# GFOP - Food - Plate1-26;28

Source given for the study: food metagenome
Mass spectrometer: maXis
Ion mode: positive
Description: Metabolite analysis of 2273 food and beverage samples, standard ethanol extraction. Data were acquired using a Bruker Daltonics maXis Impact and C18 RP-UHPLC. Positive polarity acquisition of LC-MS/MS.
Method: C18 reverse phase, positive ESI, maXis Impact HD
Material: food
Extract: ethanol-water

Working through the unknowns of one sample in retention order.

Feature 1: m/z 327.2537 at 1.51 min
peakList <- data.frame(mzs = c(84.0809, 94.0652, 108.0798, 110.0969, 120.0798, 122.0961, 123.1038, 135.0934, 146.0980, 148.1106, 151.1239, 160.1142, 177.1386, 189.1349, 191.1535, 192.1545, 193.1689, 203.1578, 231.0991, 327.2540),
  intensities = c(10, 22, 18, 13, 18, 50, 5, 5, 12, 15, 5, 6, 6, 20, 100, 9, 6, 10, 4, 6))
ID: Fragments with one fitting formula: 122.0961 C8H12N+, 110.0969 C7H12N+, 94.0652 C6H8N+, 84.0809 C5H10N+. Ranked ion formulas (unconfirmed): C20H31N4+ 0.16. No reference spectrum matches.

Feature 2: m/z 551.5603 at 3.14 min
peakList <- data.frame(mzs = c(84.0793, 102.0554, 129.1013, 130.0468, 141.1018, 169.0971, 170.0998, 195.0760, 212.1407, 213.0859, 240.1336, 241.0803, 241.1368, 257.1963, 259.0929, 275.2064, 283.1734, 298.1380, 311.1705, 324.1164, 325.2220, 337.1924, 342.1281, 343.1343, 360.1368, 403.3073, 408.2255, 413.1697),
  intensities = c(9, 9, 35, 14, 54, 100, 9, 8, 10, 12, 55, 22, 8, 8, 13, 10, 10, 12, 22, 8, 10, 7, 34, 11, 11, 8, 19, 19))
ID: Fragments with one fitting formula: 102.0554 C4H8NO2+, 84.0793 C5H10N+. No confident formula. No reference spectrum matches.

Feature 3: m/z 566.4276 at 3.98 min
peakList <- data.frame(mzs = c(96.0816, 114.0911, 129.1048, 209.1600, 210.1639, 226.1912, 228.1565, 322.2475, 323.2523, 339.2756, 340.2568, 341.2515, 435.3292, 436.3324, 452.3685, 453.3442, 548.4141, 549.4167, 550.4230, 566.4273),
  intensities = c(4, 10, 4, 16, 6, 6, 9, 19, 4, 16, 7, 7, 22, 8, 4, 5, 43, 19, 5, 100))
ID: Ion C30H56N5O5+, likely [M+H]+ of C30H55N5O5; structure open. Estimated probability 0.83.
Annotated peaks: m/z 566.4273 precursor; m/z 548.4141 C30H54N5O4+ loss of H2O; m/z 435.3292 C24H43N4O3+; m/z 341.2515 C17H33N4O3+; m/z 340.2568 C18H34N3O3+; m/z 339.2756 C18H35N4O2+; m/z 322.2475 C18H32N3O2+; m/z 226.1912 C12H24N3O+; m/z 209.1600 C7H21N4O3+; m/z 114.0911 C6H12NO+; m/z 96.0816 C6H10N+
Possible structures for C30H55N5O5 [M+H]+ (probability): 45% O=C1CCCCCNC(=O)CCCCCNC(=O)CCCCCNC(=O)CCCCCNC(=O)CCCCCN1; 55% other

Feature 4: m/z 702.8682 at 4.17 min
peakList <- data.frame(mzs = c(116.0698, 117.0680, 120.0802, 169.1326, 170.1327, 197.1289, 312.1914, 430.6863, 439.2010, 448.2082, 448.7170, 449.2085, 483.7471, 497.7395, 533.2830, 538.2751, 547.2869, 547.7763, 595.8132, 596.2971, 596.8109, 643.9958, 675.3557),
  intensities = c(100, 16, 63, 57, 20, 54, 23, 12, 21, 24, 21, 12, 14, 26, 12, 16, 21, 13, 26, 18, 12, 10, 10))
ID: Fragments with one fitting formula: 120.0802 C8H10N+, 116.0698 C5H10NO2+. Often a marker: 120.0802 (phenylalanine immonium); isomers are possible. No confident formula. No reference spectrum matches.

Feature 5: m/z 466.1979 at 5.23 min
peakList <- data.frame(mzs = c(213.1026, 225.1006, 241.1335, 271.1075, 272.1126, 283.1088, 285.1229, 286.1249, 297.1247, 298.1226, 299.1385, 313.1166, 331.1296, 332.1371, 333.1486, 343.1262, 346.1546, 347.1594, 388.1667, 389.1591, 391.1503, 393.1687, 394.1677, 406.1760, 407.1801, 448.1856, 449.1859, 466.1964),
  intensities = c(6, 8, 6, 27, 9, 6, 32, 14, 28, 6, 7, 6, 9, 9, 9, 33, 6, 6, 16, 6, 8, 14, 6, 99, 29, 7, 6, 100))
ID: Ion C25H28N3O6+, likely [M+H]+ of C25H27N3O6; structure open. Likely class: Tetrapyrroles and derivatives. Estimated probability 0.72.
Annotated peaks: m/z 466.1964 precursor; m/z 448.1856 C25H26N3O5+ loss of H2O; m/z 406.1760 C23H24N3O4+ loss of C2H4O2; m/z 393.1687 C24H25O5+ loss of CH3N3O; m/z 391.1503 C24H23O5+ loss of CH5N3O; m/z 388.1667 C23H22N3O3+ loss of C2H6O3; m/z 346.1546 C21H20N3O2+; m/z 343.1262 C18H19N2O5+; m/z 333.1486 C22H21O3+; m/z 332.1371 C20H18N3O2+; m/z 313.1166 C17H17N2O4+; m/z 299.1385 C17H19N2O3+; m/z 298.1226 C21H16NO+; m/z 297.1247 C22H17O+; m/z 285.1229 C16H17N2O3+; m/z 271.1075 C15H15N2O3+; m/z 241.1335 C15H17N2O+; m/z 225.1006 C14H13N2O+; m/z 213.1026 C13H13N2O+
Possible structures for C25H27N3O6 [M+H]+ (probability): 30% C=CC1=C(C)C(=Cc2[nH]c(C=C3NC(=O)C(C)=C3CCC(=O)O)c(CCC(=O)O)c2C)NC1=O; 30% Uroerythrin, C=CC1=C(C)C(=O)N=C1C=c1[nH]c(=Cc2[nH]c(O)c(C)c2CCC(=O)O)c(CCC(=O)O)c1C; 40% other

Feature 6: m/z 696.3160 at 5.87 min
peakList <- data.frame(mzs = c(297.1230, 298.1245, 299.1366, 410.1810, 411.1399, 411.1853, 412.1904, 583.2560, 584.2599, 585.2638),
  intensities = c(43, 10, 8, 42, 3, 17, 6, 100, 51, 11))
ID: Ranked ion formulas (unconfirmed): C41H46NO9+ 0.12. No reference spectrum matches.

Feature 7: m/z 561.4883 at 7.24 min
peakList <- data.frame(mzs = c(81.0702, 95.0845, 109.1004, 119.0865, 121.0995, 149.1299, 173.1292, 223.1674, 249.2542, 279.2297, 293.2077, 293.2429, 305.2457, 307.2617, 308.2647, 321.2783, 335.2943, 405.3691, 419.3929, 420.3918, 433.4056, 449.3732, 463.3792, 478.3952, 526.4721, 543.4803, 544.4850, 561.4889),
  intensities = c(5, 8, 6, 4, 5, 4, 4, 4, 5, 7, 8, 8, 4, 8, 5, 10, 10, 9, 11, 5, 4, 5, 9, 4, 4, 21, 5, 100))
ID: Ion formula C36H65O4+; adduct and structure open. Likely class: Fatty Acyls. A better scan would help confirm this. Estimated probability 0.91.
Annotated peaks: m/z 561.4889 precursor; m/z 463.3792 C29H51O4+ loss of C7H14; m/z 433.4056 C29H53O2+; m/z 405.3691 C27H49O2+; m/z 335.2943 C22H39O2+; m/z 321.2783 C21H37O2+; m/z 307.2617 C20H35O2+; m/z 305.2457 C20H33O2+; m/z 293.2077 C18H29O3+; m/z 279.2297 C18H31O2+; m/z 249.2542 C18H33+; m/z 223.1674 C14H23O2+; m/z 121.0995 C9H13+; m/z 109.1004 C8H13+; m/z 95.0845 C7H11+; m/z 81.0702 C6H9+

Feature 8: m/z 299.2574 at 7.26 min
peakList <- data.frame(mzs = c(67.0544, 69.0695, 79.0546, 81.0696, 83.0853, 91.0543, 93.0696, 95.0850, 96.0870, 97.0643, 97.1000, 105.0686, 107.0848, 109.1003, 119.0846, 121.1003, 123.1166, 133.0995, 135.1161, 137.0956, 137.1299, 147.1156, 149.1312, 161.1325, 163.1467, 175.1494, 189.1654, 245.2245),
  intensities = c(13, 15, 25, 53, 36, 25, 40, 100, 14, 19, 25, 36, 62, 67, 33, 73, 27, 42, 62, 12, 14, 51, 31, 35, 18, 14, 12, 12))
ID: A weak lead: FA 18:1;O, C18H34O3, [M+H]+. Estimated probability 0.51.
Annotated peaks: m/z 245.2245 C18H29+ loss of 3 H2O; m/z 163.1467 C12H19+; m/z 161.1325 C12H17+; m/z 149.1312 C11H17+; m/z 147.1156 C11H15+; m/z 137.0956 C9H13O+; m/z 135.1161 C10H15+; m/z 133.0995 C10H13+; m/z 123.1166 C9H15+; m/z 121.1003 C9H13+; m/z 119.0846 C9H11+; m/z 109.1003 C8H13+; m/z 107.0848 C8H11+; m/z 105.0686 C8H9+; m/z 97.1000 C7H13+; m/z 97.0643 C6H9O+; m/z 95.0850 C7H11+; m/z 93.0696 C7H9+; m/z 91.0543 C7H7+; m/z 83.0853 C6H11+; m/z 81.0696 C6H9+; m/z 79.0546 C6H7+; m/z 69.0695 C5H9+; m/z 67.0544 C5H7+

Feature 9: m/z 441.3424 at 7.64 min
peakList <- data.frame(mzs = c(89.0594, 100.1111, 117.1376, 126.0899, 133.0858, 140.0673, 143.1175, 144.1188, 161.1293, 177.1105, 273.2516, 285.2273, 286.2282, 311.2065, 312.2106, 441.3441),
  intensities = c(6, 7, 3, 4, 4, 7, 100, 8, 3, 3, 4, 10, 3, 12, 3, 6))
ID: Tentative composition C23H45N4O4+. Another ion of the same compound would help confirm this. Estimated probability 0.54.
Annotated peaks: m/z 441.3441 precursor; m/z 311.2065 C15H27N4O3+; m/z 285.2273 C14H29N4O2+; m/z 273.2516 C15H33N2O2+; m/z 143.1175 C7H15N2O+; m/z 100.1111 C6H14N+

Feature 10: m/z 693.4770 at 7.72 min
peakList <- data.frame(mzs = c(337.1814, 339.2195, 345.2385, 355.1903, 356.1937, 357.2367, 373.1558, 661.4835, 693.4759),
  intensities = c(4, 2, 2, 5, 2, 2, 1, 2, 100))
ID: Tentative composition C34H70NaO12+. Another ion of the same compound would help confirm this. Estimated probability 0.67.
Annotated peaks: m/z 693.4759 precursor; m/z 337.1814 C15H29O8+

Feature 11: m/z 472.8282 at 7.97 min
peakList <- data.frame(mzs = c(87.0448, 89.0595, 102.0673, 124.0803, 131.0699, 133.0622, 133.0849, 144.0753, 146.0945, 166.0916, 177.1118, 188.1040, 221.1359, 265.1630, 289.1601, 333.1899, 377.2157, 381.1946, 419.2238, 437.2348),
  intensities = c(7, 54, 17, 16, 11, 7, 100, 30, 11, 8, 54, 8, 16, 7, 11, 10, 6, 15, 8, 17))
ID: Fragments with one fitting formula: 89.0595 C4H9O2+, 87.0448 C4H7O2+. Often a marker: 89.0595 (polyethylene glycol unit); isomers are possible. No confident formula. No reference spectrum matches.

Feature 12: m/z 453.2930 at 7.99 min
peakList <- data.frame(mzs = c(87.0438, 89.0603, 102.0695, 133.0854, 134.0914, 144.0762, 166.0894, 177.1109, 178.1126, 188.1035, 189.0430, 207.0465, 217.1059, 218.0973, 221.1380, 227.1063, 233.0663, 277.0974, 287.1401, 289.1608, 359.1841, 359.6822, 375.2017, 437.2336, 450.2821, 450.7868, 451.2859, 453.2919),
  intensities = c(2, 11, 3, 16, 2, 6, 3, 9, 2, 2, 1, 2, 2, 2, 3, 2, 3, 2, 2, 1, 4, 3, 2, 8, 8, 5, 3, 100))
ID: Fragments with one fitting formula: 89.0603 C4H9O2+, 87.0438 C4H7O2+. Often a marker: 89.0603 (polyethylene glycol unit); isomers are possible. No confident formula. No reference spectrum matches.

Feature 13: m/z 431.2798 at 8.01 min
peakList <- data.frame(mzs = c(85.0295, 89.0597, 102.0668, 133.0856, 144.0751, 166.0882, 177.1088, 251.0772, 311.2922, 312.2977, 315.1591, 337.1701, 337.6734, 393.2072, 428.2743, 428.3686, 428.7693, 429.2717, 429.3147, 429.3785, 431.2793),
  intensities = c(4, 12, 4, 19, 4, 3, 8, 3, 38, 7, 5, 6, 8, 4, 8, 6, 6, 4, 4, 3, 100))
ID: Ion formula C26H39O5+; adduct and structure open. A better scan would help confirm this.

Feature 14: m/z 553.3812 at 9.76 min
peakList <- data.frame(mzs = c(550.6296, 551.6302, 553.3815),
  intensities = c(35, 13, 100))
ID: Tentative composition C33H54NaO5+. Another ion of the same compound would help confirm this.

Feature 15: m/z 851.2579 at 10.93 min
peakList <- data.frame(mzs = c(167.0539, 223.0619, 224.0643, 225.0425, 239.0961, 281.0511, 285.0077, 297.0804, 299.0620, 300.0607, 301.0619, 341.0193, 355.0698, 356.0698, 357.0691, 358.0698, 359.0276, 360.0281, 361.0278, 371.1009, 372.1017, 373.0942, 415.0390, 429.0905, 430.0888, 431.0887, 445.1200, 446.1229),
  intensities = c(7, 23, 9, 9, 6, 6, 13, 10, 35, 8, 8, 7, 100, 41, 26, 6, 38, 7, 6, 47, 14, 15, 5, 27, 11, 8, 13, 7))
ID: Likely siloxane background ion. Estimated probability 0.95.
